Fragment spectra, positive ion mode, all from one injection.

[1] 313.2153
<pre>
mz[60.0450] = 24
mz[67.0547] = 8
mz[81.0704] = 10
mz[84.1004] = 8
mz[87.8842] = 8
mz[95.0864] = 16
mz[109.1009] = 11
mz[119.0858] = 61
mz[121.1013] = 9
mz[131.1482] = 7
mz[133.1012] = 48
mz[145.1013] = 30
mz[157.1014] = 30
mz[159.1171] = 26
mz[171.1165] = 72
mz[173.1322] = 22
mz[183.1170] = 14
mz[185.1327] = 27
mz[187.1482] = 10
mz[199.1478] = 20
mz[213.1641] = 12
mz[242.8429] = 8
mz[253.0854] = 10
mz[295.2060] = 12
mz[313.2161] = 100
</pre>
Tentative composition C21H29O2+. Confidence 0.81. Retention time: 273 s.
Fragment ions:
67.0547: C5H7+
81.0704: C6H9+
95.0864: C7H11+
109.1009: C8H13+
119.0858: C9H11+
121.1013: C9H13+
133.1012: C10H13+
145.1013: C11H13+
157.1014: C12H13+
159.1171: C12H15+
171.1165: C13H15+
173.1322: C13H17+
183.1170: C14H15+
185.1327: C14H17+
187.1482: C14H19+
199.1478: C15H19+
213.1641: C16H21+
295.2060: C21H27O+ loss of H2O
313.2161: C21H29O2+ (precursor)

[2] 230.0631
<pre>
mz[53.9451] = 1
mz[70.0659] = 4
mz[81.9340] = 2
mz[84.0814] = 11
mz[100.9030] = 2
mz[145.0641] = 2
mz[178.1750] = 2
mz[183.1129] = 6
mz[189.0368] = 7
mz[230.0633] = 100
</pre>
Low-mass fragments fit 70.0659 C4H8N+. Possible markers: 70.0659 (proline immonium). No formula scored well. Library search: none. Retention time: 294 s.

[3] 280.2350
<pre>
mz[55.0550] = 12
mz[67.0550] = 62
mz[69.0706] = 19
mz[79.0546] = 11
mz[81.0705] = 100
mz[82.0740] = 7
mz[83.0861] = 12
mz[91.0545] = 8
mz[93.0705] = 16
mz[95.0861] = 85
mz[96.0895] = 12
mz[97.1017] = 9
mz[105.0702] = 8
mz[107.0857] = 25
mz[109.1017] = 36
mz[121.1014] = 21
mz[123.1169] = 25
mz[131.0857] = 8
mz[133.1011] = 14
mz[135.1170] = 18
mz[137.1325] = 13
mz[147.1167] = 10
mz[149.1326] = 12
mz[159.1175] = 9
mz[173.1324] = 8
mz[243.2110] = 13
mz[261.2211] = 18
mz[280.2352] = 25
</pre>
Ion formula C18H31O2+; adduct and structure open. Class: Fatty Acyls. What was isolated is the M+1 isotope of that ion. Confidence 0.95. Retention time: 304 s.

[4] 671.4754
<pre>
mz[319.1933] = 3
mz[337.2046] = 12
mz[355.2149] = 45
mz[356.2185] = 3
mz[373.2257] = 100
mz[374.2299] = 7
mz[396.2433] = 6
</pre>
Tentative formulas, best first: C36H68N2O7P+ (score 0.24, explains 97%). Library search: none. Retention time: 323 s.

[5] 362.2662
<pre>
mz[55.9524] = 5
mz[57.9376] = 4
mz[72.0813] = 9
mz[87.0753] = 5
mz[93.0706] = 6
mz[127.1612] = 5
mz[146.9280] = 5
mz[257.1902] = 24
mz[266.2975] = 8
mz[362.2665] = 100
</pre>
Low-mass fragments fit 93.0706 C7H9+, 72.0813 C4H10N+. No formula scored well. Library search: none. Retention time: 334 s.

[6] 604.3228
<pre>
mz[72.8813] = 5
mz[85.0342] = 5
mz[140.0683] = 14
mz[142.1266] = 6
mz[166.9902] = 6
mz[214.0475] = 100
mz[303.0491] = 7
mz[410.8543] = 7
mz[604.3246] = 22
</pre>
Ion C34H47NNaO7+, likely [M+Na]+ of C34H47NO7; structure open. Class: Steroids and steroid derivatives. This ion alone may not settle the call. Confidence 0.88. Retention time: 337 s.
Fragment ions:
140.0683: C5H11NNaO2+
214.0475: C10H9NNaO3+
604.3246: C34H47NNaO7+ (precursor)

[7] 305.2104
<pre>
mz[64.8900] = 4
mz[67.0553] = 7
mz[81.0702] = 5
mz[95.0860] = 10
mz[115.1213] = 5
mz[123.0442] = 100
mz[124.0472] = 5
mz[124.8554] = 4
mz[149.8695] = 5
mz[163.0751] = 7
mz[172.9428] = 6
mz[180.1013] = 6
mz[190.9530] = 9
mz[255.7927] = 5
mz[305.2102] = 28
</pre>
Ion formula C19H29O3+; adduct and structure open. A better scan would help confirm this. Confidence 0.90. Retention time: 343 s.
Fragment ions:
67.0553: C5H7+
81.0702: C6H9+
95.0860: C7H11+
123.0442: C7H7O2+
163.0751: C10H11O2+
305.2102: C19H29O3+ (precursor)

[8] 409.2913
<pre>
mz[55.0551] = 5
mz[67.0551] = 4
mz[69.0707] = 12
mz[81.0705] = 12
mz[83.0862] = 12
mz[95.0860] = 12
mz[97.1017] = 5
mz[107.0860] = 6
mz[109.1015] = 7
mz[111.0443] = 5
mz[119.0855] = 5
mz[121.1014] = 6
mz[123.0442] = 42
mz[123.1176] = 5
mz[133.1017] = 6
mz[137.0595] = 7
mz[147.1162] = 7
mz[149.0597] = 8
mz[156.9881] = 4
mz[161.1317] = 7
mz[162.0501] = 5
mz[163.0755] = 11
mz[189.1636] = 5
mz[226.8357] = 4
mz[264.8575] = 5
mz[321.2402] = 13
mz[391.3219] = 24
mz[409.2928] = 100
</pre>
Low-mass fragments fit 133.1017 C10H13+, 123.1176 C9H15+, 123.0442 C7H7O2+, 121.1014 C9H13+, 119.0855 C9H11+, 111.0443 C6H7O2+, 109.1015 C8H13+, 107.0860 C8H11+, 97.1017 C7H13+, 95.0860 C7H11+, 83.0862 C6H11+, 81.0705 C6H9+, 69.0707 C5H9+. No formula scored well. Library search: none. Retention time: 407 s.

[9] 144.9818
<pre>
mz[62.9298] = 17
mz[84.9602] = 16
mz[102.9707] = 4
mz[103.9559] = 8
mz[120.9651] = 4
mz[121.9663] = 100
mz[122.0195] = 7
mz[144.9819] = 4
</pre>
Likely iron adduct ion: FeC3H7NO2+. Confidence 0.97. Retention time: 432 s.

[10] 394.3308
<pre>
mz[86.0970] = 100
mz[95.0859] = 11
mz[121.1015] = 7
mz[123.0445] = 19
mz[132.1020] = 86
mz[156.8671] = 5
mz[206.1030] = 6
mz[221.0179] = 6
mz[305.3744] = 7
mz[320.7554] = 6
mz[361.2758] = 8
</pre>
Likely the lipid FA 18:2 amide of leucine (C24H43NO3, [M+H]+). Confidence 0.89. Retention time: 469 s.
Fragment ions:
86.0970: C5H12N+
95.0859: C7H11+
121.1015: C9H13+
123.0445: C7H7O2+
132.1020: C6H14NO2+

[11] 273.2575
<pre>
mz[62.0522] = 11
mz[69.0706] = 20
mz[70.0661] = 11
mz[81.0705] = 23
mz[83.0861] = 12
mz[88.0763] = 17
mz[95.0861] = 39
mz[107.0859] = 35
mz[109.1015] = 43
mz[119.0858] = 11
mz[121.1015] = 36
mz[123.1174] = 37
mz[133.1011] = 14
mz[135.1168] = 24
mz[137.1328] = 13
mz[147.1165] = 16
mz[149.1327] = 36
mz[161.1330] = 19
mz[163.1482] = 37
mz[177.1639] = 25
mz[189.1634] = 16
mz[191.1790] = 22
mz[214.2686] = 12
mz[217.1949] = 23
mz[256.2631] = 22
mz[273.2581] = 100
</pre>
Mass differences fit C4H8 to 217.1949. Low-mass fragments fit 163.1482 C12H19+, 161.1330 C12H17+, 149.1327 C11H17+, 147.1165 C11H15+, 137.1328 C10H17+, 135.1168 C10H15+, 133.1011 C10H13+, 123.1174 C9H15+, 121.1015 C9H13+, 119.0858 C9H11+, 109.1015 C8H13+, 107.0859 C8H11+, 95.0861 C7H11+, 83.0861 C6H11+, 81.0705 C6H9+, 69.0706 C5H9+. No formula scored well. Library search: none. Retention time: 482 s.

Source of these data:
Sample origin: Rattus norvegicus
Acquired on: Q Exactive
Time: time point 1
Latitude and longitude as deposited: 42.06 N, 87.67 W
Material: feces
Extract: methanol-water methanol-water (1:1)
Strain: Sprague Dawley
Treatment: control diet
Method: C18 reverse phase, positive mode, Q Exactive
Dataset: ONR Primary - Stool and Plasma
